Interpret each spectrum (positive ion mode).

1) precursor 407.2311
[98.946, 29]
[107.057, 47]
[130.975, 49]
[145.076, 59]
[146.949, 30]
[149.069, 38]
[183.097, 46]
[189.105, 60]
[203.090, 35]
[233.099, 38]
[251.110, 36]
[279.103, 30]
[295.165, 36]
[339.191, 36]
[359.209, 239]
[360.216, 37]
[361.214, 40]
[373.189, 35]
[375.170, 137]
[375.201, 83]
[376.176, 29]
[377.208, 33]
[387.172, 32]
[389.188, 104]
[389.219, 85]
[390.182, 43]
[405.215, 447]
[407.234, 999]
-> Precursor loses H2O to 389.219. By mass alone: 145.076 C9H9N2+. Eluted at 101 s.

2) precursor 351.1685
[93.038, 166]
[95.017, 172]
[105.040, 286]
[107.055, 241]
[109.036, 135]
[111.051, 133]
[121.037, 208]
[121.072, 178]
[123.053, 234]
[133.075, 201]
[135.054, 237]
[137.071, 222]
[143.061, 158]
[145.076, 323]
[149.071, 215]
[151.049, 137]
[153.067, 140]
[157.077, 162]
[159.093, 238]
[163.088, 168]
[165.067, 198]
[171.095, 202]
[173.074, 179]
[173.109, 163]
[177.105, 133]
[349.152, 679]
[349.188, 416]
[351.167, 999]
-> By mass alone: 145.076 C9H9N2+, 137.071 C7H9N2O+. Eluted at 25 s.

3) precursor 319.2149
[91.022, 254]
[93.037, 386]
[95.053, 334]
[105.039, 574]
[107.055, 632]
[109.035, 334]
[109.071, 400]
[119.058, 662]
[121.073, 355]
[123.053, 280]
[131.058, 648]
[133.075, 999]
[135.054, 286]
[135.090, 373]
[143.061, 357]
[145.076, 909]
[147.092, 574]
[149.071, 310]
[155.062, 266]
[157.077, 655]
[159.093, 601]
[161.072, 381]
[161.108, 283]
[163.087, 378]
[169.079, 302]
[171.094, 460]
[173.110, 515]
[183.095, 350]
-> By mass alone: 145.076 C9H9N2+, 143.061 C9H7N2+. Eluted at 30 s.

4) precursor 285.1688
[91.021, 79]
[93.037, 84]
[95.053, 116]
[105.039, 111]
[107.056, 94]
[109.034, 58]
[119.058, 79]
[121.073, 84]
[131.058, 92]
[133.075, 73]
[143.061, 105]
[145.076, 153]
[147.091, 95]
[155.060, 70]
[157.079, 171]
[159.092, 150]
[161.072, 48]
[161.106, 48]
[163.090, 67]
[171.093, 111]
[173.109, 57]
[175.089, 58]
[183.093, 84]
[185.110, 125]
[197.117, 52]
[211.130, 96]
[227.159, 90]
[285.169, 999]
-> By mass alone: 145.076 C9H9N2+. Eluted at 260 s.

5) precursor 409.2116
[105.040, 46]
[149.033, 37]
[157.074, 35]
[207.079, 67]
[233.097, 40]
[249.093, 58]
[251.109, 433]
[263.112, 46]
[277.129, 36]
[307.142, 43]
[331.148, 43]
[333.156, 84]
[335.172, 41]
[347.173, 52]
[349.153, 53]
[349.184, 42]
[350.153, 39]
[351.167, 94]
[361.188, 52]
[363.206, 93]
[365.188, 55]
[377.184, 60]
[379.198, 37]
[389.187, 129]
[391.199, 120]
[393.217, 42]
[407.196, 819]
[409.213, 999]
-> Precursor loses H2O to 391.199, CH2O2 to 363.206. Eluted at 29 s.

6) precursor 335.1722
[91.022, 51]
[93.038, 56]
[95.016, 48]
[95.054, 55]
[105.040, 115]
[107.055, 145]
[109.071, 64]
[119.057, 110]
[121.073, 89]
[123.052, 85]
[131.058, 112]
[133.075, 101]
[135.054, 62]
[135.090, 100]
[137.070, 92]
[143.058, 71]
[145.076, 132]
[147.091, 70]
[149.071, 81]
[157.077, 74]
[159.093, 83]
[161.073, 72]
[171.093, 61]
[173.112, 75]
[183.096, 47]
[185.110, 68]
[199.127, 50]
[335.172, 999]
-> By mass alone: 145.076 C9H9N2+. Eluted at 21 s.

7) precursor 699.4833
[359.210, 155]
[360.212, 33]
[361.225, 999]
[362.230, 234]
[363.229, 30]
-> Formula candidates: C34H73N2O8P2+, score 0.09. Eluted at 166 s.

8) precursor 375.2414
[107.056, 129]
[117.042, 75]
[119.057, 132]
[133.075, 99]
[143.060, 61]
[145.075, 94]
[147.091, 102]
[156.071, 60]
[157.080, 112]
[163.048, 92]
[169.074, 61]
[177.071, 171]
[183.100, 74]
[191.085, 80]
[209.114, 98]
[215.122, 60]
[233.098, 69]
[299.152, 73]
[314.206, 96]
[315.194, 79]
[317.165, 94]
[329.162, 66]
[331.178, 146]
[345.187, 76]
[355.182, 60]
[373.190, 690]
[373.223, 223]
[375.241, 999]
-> By mass alone: 143.060 C9H7N2+. Eluted at 201 s.

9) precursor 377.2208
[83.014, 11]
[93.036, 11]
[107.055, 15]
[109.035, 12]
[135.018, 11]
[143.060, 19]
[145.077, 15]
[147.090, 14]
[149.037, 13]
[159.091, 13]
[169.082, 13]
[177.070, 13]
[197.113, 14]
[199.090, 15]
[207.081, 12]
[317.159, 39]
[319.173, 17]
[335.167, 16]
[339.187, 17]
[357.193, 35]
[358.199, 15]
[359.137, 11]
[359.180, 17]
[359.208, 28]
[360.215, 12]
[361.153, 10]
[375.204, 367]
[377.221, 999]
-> Formula candidates: C17H34N2O5P+, score 0.55. The first would be C17H33N2O5P as [M+H]+. Under C17H34N2O5P+: assigned ions: 359.208 C17H32N2O4P+, 143.060 C9H7N2+. Eluted at 35 s.

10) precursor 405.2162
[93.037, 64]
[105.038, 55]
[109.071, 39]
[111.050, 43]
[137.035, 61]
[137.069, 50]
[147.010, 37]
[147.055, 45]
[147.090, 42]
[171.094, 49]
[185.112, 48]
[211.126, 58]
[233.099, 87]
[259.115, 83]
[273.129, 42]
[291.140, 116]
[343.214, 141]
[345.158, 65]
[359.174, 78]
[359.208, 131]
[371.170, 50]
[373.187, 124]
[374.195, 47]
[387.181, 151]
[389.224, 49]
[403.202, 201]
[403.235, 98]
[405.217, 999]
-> Precursor loses C2H6O to 359.174. Eluted at 192 s.

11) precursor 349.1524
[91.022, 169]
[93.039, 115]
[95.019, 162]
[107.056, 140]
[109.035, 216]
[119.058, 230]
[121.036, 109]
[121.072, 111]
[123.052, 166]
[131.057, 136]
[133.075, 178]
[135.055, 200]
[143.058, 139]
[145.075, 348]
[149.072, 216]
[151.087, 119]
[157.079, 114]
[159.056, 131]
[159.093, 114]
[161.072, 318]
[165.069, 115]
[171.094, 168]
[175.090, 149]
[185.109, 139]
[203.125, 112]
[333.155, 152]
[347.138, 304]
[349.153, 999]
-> By mass alone: 151.087 C8H11N2O+. Eluted at 32 s.

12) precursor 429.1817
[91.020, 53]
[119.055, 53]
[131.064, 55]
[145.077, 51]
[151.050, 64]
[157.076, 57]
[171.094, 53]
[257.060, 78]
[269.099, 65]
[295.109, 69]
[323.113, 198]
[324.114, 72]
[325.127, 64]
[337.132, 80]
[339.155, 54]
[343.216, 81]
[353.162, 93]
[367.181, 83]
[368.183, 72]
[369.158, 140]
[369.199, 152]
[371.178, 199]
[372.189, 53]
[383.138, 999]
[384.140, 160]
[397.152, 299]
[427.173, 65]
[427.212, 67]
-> Best ion formula, uncertain: C26H25N2O4+. Eluted at 239 s.

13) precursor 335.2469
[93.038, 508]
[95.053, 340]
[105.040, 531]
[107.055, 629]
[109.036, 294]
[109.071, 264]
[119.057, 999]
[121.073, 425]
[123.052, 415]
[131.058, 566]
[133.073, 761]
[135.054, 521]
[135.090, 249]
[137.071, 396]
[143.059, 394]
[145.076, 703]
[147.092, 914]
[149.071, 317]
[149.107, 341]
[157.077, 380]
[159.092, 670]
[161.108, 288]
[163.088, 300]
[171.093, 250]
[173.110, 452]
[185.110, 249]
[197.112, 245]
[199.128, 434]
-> By mass alone: 149.107 C9H13N2+, 145.076 C9H9N2+. Eluted at 184 s.

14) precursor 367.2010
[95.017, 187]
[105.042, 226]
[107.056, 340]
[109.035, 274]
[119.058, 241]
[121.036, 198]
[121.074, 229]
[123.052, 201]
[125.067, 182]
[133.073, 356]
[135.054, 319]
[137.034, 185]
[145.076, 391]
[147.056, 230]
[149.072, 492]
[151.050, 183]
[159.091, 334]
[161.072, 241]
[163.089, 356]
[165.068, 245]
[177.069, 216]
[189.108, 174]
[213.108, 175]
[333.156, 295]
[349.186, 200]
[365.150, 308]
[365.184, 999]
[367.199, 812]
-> By mass alone: 145.076 C9H9N2+. Eluted at 34 s.

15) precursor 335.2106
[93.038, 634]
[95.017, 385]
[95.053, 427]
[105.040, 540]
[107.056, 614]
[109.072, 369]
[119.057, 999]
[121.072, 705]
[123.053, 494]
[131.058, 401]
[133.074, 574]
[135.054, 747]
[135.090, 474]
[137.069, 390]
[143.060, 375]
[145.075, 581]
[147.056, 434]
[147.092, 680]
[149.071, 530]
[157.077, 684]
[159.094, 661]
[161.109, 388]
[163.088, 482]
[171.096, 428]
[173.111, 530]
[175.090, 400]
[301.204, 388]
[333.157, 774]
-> By mass alone: 145.075 C9H9N2+, 143.060 C9H7N2+. Eluted at 26 s.

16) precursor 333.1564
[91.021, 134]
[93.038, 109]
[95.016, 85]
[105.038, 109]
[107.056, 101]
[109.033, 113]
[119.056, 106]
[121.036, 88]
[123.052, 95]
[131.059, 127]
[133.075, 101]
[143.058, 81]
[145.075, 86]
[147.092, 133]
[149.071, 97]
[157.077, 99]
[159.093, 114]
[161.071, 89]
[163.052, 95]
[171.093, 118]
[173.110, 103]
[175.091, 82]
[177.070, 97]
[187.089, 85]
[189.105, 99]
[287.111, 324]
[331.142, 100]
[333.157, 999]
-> By mass alone: 145.075 C9H9N2+. Eluted at 53 s.

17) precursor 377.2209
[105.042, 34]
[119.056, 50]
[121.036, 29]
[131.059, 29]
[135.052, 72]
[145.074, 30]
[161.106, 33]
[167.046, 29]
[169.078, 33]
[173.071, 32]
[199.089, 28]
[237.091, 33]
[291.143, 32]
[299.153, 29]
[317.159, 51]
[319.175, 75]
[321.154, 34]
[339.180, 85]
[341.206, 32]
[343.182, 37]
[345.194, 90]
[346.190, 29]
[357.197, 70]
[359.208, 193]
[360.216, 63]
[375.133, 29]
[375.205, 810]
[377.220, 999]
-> Precursor loses H2O to 359.208, CH4O to 345.194. Formula candidates: C17H34N2O5P+, score 0.58. The first would be C17H33N2O5P as [M+H]+. Under C17H34N2O5P+: fragment formulas: 359.208 C17H32N2O4P+, 345.194 C16H30N2O4P+. Eluted at 73 s.

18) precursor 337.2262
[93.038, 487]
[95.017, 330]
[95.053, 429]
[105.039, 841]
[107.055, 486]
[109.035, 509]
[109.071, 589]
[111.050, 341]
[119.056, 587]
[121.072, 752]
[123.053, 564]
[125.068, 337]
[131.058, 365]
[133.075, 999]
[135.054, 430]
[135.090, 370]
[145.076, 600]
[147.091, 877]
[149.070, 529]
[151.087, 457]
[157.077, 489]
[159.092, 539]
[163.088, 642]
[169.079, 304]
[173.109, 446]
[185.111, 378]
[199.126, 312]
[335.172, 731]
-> By mass alone: 151.087 C8H11N2O+, 145.076 C9H9N2+. Eluted at 28 s.

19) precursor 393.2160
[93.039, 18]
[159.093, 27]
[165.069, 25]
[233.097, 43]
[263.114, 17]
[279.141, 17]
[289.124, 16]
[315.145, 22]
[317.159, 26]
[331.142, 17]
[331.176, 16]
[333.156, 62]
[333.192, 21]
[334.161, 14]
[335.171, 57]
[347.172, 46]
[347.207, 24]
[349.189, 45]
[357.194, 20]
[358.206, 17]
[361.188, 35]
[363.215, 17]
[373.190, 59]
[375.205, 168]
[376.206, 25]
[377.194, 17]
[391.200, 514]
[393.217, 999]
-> Precursor loses H2O to 375.205. Formula candidates: C22H28F3N2O+, score 0.89. The first would be C22H27F3N2O as [M+H]+. Under C22H28F3N2O+: peaks explained: 375.205 C22H26F3N2+, 361.188 C21H24F3N2+, 349.189 C20H24F3N2+, 333.156 C19H20F3N2+, 165.069 C13H9+. Eluted at 40 s.

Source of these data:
MS platform: maXis
Run type: standard
Extract: dichloromethane-methanol (1:1)
Method: C18 reverse phase, ESI positive, maXis
Study: Sarcophyton coral samples from Palau
